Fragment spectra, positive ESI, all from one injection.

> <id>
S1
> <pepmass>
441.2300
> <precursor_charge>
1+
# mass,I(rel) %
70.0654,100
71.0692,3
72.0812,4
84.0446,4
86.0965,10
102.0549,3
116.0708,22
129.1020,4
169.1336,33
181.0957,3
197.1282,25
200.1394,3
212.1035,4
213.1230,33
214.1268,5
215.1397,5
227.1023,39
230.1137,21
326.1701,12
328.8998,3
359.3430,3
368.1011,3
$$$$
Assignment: Small ions: 169.1336 C9H17N2O+, 116.0708 C5H10NO2+, 86.0965 C5H12N+, 70.0654 C4H8N+. Possible markers: 70.0654 (proline immonium). RT 1.7 min.

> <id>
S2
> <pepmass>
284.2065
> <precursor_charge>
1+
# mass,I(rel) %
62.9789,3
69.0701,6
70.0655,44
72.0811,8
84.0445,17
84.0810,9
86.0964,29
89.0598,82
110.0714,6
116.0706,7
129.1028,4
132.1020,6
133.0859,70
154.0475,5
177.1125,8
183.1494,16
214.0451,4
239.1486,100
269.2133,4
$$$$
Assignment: The ion is C12H30NO6+. This scan alone may not settle the call. (p = 0.95). RT 1.7 min.
Fragment ions: 69.0701 C5H9+; 89.0598 C4H9O2+; 133.0859 C6H13O3+; 239.1486 C10H23O6+ loss of C2H7N

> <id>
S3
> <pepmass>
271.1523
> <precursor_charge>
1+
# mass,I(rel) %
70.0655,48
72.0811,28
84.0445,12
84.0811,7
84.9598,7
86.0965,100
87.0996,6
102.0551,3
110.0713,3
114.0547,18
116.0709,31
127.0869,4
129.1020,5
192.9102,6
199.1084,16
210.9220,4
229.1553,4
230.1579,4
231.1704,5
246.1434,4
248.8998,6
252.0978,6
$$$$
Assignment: Small ions: 129.1020 C6H13N2O+, 86.0965 C5H12N+, 84.0811 C5H10N+, 84.0445 C4H6NO+, 72.0811 C4H10N+, 70.0655 C4H8N+. Possible markers: 86.0965 (leucine or isoleucine immonium), 70.0655 (proline immonium). RT 1.8 min.

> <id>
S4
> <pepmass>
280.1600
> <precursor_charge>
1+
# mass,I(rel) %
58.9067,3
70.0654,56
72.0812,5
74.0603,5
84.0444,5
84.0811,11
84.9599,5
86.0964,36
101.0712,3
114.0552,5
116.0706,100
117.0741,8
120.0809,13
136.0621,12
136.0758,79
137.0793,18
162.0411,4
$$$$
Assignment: Small ions: 136.0621 C5H6N5+, 84.0811 C5H10N+, 74.0603 C3H8NO+, 70.0654 C4H8N+. Possible markers: 70.0654 (proline immonium). RT 1.8 min.

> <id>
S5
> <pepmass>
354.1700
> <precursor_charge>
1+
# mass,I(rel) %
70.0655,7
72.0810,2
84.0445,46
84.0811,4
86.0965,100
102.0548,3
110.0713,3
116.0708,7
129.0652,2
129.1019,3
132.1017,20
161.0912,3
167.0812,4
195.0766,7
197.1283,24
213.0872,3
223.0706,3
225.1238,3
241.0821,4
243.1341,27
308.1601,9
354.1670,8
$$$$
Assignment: Tentative composition C21H24NO4+. (p = 0.80). RT 1.8 min.
Fragment ions: 70.0655 C4H8N+; 84.0445 C4H6NO+; 86.0965 C5H12N+; 116.0708 C5H10NO2+; 132.1017 C6H14NO2+; 354.1670 precursor

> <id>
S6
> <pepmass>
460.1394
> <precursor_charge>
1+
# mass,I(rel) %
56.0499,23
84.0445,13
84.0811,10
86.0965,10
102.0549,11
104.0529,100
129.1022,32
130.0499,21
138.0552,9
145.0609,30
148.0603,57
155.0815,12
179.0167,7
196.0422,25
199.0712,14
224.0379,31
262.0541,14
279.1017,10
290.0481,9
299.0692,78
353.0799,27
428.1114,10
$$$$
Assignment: Ranked ion formulas (unconfirmed): C18H26N3O9S+ (score 0.14, explains 100%). Small ions: 155.0815 C7H11N2O2+, 145.0609 C5H9N2O3+, 138.0552 C7H8NO2+, 130.0499 C5H8NO3+, 129.1022 C6H13N2O+, 102.0549 C4H8NO2+, 86.0965 C5H12N+, 84.0811 C5H10N+, 84.0445 C4H6NO+, 56.0499 C3H6N+. RT 1.9 min.

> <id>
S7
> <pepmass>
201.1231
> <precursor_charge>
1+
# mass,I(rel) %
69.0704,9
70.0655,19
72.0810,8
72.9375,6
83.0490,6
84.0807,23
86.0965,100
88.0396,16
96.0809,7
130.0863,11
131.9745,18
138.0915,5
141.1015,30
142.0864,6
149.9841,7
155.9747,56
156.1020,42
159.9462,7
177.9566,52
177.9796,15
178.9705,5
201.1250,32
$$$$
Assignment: Ion C9H17N2O3+, likely [M+H]+ of C9H16N2O3; structure open. (p = 0.79). RT 1.9 min.
Fragment ions: 69.0704 C5H9+; 70.0655 C4H8N+; 72.0810 C4H10N+; 83.0490 C5H7O+; 84.0807 C5H10N+; 86.0965 C5H12N+; 88.0396 C3H6NO2+; 96.0809 C6H10N+; 130.0863 C6H12NO2+ loss of C3H5NO; 138.0915 C8H12NO+ loss of CH5NO2; 141.1015 C7H13N2O+ loss of C2H4O2; 142.0864 C7H12NO2+ loss of C2H5NO; 156.1020 C8H14NO2+ loss of CH3NO; 201.1250 precursor

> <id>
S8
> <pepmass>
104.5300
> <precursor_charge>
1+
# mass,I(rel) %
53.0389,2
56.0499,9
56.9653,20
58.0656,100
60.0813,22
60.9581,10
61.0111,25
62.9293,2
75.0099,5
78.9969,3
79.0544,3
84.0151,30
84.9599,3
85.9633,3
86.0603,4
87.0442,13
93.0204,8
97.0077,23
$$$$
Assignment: Unassigned. RT 2.0 min.

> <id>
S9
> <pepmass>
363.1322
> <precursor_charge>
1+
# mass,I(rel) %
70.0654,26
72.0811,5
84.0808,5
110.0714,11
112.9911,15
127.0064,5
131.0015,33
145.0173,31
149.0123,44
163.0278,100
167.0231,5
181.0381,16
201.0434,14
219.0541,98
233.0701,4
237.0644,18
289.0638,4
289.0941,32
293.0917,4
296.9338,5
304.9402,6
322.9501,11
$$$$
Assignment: Small ions: 110.0714 C5H8N3+, 72.0811 C4H10N+, 70.0654 C4H8N+. Possible markers: 70.0654 (proline immonium). RT 2.1 min.

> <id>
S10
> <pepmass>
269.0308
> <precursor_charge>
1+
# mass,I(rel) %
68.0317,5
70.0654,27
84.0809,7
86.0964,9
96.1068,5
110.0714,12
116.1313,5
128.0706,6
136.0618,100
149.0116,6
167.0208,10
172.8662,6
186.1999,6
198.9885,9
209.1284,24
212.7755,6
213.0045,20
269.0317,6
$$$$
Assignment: Small ions: 136.0618 C5H6N5+. Possible markers: 136.0618 (protonated adenine). RT 2.2 min.

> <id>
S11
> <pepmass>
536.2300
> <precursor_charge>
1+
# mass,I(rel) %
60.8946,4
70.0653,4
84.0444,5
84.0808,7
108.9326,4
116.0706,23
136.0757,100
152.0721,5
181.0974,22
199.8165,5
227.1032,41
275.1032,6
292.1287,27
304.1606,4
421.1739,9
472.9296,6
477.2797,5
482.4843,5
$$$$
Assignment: Small ions: 136.0757 C8H10NO+, 116.0706 C5H10NO2+, 84.0808 C5H10N+, 84.0444 C4H6NO+. Possible markers: 136.0757 (tyrosine immonium). RT 2.2 min.

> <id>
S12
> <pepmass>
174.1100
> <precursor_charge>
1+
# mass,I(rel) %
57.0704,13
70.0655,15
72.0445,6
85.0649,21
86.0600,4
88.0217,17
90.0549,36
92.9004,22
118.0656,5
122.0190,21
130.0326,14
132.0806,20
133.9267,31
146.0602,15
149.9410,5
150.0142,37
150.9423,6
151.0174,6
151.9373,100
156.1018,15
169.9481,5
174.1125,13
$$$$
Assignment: No annotation. RT 2.3 min.

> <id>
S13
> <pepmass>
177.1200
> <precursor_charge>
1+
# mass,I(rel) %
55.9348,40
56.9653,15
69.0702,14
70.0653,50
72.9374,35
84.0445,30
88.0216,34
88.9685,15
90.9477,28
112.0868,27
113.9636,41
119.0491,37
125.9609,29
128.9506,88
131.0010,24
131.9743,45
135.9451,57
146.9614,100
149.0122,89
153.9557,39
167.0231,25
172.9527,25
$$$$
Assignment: No annotation. RT 2.3 min.

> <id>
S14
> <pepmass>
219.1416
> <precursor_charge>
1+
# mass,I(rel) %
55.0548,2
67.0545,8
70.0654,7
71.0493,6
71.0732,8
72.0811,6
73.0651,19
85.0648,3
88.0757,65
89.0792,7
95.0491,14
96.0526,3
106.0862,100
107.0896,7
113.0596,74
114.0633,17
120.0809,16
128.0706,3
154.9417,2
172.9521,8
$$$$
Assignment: The ion is C10H20NO4+. The selected precursor is its M+1 isotope peak. (p = 0.98). RT 2.5 min.

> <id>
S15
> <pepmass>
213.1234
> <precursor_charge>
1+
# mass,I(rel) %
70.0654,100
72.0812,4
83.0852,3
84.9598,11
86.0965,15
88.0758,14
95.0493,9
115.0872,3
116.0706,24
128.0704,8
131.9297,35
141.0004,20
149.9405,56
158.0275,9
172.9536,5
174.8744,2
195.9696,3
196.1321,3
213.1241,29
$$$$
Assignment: [M+H]+ of C10H16N2O3; a weak lead is Pro-Pro, O=C(O)C1CCCN1C(=O)C1CCCN1 or something close to it. This scan alone may not settle the call. (p = 0.56). RT 2.7 min.
Fragment ions: 70.0654 C4H8N+; 72.0812 C4H10N+; 86.0965 C5H12N+; 88.0758 C4H10NO+; 95.0493 C6H7O+; 116.0706 C5H10NO2+ loss of C5H7NO; 128.0704 C6H10NO2+ loss of C4H7NO; 213.1241 precursor
Structure candidates for C10H16N2O3 [M+H]+, most likely first: Pro-Pro, O=C(O)C1CCCN1C(=O)C1CCCN1 56%; other 44%

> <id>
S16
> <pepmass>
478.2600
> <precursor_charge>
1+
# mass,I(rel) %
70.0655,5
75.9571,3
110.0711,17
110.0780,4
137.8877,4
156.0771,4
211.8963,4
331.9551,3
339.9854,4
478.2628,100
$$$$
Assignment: Small ions: 110.0711 C5H8N3+, 70.0655 C4H8N+. Possible markers: 110.0711 (histidine immonium), 70.0655 (proline immonium). RT 2.9 min.

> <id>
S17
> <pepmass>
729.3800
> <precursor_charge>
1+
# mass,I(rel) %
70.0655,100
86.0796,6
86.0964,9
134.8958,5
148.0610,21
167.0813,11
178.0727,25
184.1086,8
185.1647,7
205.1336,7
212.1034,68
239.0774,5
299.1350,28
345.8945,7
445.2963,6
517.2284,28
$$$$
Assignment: Ion C31H53N8O12+, likely [M+H]+ of C31H52N8O12; structure open. (p = 0.84). RT 3.0 min.
Fragment ions: 70.0655 C4H8N+; 86.0964 C5H12N+; 167.0813 C8H11N2O2+; 178.0727 C7H8N5O+; 184.1086 C8H14N3O2+; 185.1647 C10H21N2O+; 205.1336 C12H17N2O+; 212.1034 C9H14N3O3+; 239.0774 C9H11N4O4+; 517.2284 C24H37O12+

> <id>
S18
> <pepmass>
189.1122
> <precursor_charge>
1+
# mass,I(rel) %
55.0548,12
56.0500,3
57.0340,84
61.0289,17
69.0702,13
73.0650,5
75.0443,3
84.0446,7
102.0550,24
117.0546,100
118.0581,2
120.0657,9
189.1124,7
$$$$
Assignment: Ion C9H17O4+, likely [M+H]+ of C9H16O4; structure open. (p = 0.83). RT 3.1 min.
Fragment ions: 55.0548 C4H7+; 57.0340 C3H5O+; 61.0289 C2H5O2+; 69.0702 C5H9+; 73.0650 C4H9O+; 117.0546 C5H9O3+ loss of C4H8O; 189.1124 precursor
Structure candidates for C9H16O4 [M+H]+, most likely first: (2-ethyl-2-methyl-1,3-dioxolan-4-yl)methyl acetate, CCC1(C)OCC(COC(C)=O)O1 15%; (5,6-dimethyl-1,4-dioxan-2-yl)methyl acetate, CC(=O)OCC1COC(C)C(C)O1 3%; other 82%

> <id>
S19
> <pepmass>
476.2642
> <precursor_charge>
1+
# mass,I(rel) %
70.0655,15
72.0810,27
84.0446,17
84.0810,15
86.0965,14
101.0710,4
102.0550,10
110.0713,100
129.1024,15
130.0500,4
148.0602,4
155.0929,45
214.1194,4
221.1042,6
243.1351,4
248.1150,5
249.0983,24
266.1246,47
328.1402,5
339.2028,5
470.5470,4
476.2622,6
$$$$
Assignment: Ion C22H34N7O5+, likely [M+H]+ of C22H33N7O5; structure open. (p = 0.71). RT 3.1 min.
Fragment ions: 70.0655 C4H8N+; 72.0810 C4H10N+; 84.0446 C4H6NO+; 84.0810 C5H10N+; 86.0965 C5H12N+; 102.0550 C4H8NO2+; 110.0713 C5H8N3+; 129.1024 C6H13N2O+; 130.0500 C5H8NO3+; 155.0929 C6H11N4O+; 248.1150 C11H14N5O2+; 249.0983 C11H13N4O3+; 266.1246 C11H16N5O3+; 328.1402 C16H18N5O3+; 339.2028 C16H27N4O4+; 476.2622 precursor
Structure candidates for C22H33N7O5 [M+H]+, most likely first: CC(C)CC1NC(=O)C2CCCN2C(=O)C(CCC(N)=O)NC(=O)C(Cc2cnc[nH]2)NC1=O (in silico) 6%; CCC(C)C1NC(=O)C2CCCN2C(=O)C(CCC(N)=O)NC(=O)C(Cc2cnc[nH]2)NC1=O (in silico) 6%; other 88%

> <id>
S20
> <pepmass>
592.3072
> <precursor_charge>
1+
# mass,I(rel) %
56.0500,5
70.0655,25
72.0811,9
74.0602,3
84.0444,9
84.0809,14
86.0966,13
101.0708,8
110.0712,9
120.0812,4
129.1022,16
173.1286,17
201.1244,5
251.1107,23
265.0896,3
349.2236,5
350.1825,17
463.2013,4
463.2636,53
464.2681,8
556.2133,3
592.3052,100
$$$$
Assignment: Ion C25H43N7NaO8+, likely [M+Na]+ of C25H43N7O8; structure open. This ion alone may not settle the call. (p = 0.77). RT 3.3 min.
Fragment ions: 56.0500 C3H6N+; 70.0655 C4H8N+; 72.0811 C4H10N+; 74.0602 C3H8NO+; 84.0444 C4H6NO+; 84.0809 C5H10N+; 86.0966 C5H12N+; 101.0708 C4H9N2O+; 110.0712 C5H8N3+; 120.0812 C8H10N+; 129.1022 C6H13N2O+; 173.1286 C8H17N2O2+; 463.2636 C20H36N6NaO5+; 592.3052 precursor

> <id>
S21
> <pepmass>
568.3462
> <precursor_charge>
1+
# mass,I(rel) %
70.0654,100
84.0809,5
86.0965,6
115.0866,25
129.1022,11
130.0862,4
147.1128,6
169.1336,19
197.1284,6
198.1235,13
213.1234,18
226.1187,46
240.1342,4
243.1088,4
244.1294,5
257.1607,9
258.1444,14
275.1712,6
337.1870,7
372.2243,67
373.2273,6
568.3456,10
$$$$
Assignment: [M+H]+ of C26H45N7O7; probably CC(C)C(NC(=O)C1CCCN1)C(=O)N1CCCC1C(=O)NC(CCC(N)=O)C(=O)NC(CCCCN)C(=O)O or a near isomer. (p = 0.74). RT 3.5 min.
Fragment ions: 70.0654 C4H8N+; 84.0809 C5H10N+; 86.0965 C5H12N+; 115.0866 C5H11N2O+; 129.1022 C6H13N2O+; 147.1128 C6H15N2O2+; 169.1336 C9H17N2O+; 197.1284 C10H17N2O2+; 198.1235 C9H16N3O2+; 213.1234 C10H17N2O3+; 226.1187 C10H16N3O3+; 240.1342 C11H18N3O3+; 243.1088 C9H15N4O4+; 244.1294 C10H18N3O4+; 257.1607 C11H21N4O3+; 258.1444 C11H20N3O4+; 275.1712 C11H23N4O4+; 337.1870 C16H25N4O4+; 372.2243 C16H30N5O5+; 568.3456 precursor
Structure candidates for C26H45N7O7 [M+H]+, most likely first: CC(C)C(NC(=O)C1CCCN1)C(=O)N1CCCC1C(=O)NC(CCC(N)=O)C(=O)NC(CCCCN)C(=O)O 74%; other 26%

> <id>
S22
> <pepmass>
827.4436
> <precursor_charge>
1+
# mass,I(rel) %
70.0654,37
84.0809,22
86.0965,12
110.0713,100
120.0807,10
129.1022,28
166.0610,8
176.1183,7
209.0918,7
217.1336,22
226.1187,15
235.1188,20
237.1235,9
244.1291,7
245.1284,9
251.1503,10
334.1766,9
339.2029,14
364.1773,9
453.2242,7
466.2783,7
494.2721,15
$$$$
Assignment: Small ions: 129.1022 C6H13N2O+, 120.0807 C8H10N+, 110.0713 C5H8N3+, 86.0965 C5H12N+, 84.0809 C5H10N+, 70.0654 C4H8N+. Possible markers: 110.0713 (histidine immonium), 84.0809 (lysine or pipecolate immonium), 70.0654 (proline immonium). RT 3.5 min.

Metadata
Source given for the study: food fermentation metagenome
Mass spectrometer: Q Exactive
Preparation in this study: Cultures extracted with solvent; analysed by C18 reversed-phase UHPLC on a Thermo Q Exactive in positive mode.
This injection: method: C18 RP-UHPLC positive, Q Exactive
Project: cheese cultures - Jan 2018
